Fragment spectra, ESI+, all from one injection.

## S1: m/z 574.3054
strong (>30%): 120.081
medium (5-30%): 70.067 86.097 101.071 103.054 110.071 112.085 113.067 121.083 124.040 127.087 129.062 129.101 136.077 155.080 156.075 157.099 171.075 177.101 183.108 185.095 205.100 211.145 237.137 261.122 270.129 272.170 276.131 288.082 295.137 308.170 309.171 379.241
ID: Fragments with one fitting formula: 127.087 C6H11N2O+, 120.081 C8H10N+, 110.071 C5H8N3+, 103.054 C8H7+, 101.071 C4H9N2O+, 86.097 C5H12N+. Often a marker: 120.081 (phenylalanine immonium), 110.071 (histidine immonium), 86.097 (leucine or isoleucine immonium); isomers are possible. Observed at 3.9 min.

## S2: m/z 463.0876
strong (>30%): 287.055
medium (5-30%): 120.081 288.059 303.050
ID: Neutral losses: C6H8O6 to 287.055. Fragments with one fitting formula: 120.081 C8H10N+. Observed at 3.8 min.

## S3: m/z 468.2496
strong (>30%): 147.044 [C9H7O2+] 177.055 [C10H9O3+] 204.102 [C12H14NO2+] 234.112 [C13H16NO3+]
medium (5-30%): 145.028 [C9H5O2+] 178.058 205.105 275.175 [C16H23N2O2+] 292.202 [C16H26N3O2+] 293.204 304.203 [C17H26N3O2+] 305.187 [C17H25N2O3+] 322.212 [C17H28N3O3+] 323.214 468.249 [C26H34N3O5+ precursor]
weak (<5%): 146.032 221.130 235.116 251.139 [C13H19N2O3+]
ID: [M+H]+ of C26H33N3O5; a weak lead is COc1cc(C=CC(=O)NCCCCN(CCCN)C(=O)C=Cc2ccc(O)cc2)ccc1O or something close to it. Likely class: Cinnamic acids and derivatives. Confidence 0.53. Observed at 3.8 min.
Ranked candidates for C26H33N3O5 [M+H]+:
- 0.12 COc1cc(C=CC(=O)NCCCCN(CCCN)C(=O)C=Cc2ccc(O)cc2)ccc1O
- 0.11 COc1cc(C=CC(=O)NCCCCNCCCNC(=O)C=Cc2ccc(O)cc2)ccc1O
- 0.10 COc1cc(C=CC(=O)N(CCCCN)CCCNC(=O)C=Cc2ccc(O)cc2)ccc1O
- 0.05 COc1cc(C=CC(=O)NCCCNCCCCNC(=O)C=Cc2ccc(O)cc2)ccc1O
- 0.62 none of these

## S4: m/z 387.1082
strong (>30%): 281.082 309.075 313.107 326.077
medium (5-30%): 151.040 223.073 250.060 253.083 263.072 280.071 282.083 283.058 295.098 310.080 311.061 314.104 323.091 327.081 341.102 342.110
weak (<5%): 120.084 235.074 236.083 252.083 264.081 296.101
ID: Neutral losses: CH2O2 to 341.102, C2H2O3 to 313.107. Observed at 4.0 min.

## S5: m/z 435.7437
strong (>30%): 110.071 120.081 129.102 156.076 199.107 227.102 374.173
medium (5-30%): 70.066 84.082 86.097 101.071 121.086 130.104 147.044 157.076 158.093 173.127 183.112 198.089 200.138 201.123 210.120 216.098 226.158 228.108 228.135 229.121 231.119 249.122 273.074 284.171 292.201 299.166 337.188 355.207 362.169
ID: Fragments with one fitting formula: 157.076 C10H9N2+, 120.081 C8H10N+, 110.071 C5H8N3+, 101.071 C4H9N2O+, 70.066 C4H8N+. Often a marker: 120.081 (phenylalanine immonium), 110.071 (histidine immonium); isomers are possible. Observed at 4.0 min.

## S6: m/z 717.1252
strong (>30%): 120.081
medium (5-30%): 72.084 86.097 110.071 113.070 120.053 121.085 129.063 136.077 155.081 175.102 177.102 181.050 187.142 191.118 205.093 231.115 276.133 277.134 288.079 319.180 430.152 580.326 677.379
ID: Fragments with one fitting formula: 136.077 C8H10NO+, 120.081 C8H10N+, 110.071 C5H8N3+, 86.097 C5H12N+. Often a marker: 120.081 (phenylalanine immonium); isomers are possible. Observed at 4.1 min.

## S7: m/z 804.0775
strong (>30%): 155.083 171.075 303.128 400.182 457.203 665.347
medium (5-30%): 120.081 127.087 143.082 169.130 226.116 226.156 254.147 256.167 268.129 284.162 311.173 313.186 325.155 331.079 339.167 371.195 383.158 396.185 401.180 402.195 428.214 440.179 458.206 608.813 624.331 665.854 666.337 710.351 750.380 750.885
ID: Fragments with one fitting formula: 127.087 C6H11N2O+, 120.081 C8H10N+. Observed at 3.9 min.

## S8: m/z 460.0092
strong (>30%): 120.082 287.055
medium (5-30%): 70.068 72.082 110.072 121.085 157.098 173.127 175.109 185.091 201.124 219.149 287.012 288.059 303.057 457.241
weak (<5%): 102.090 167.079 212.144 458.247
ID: No confident match or formula. Observed at 3.9 min.

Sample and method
Source given for the study: food metagenome
Acquired on: maXis
Sample metadata: material: Duck_cooked_NS_as_to_skin_eaten; food description: duck; extract: ethanol; method: C18 RP-UHPLC, positive mode LC-MS/MS, Bruker maXis Impact
Data set: GFOP - Food - Plate22 grain complex
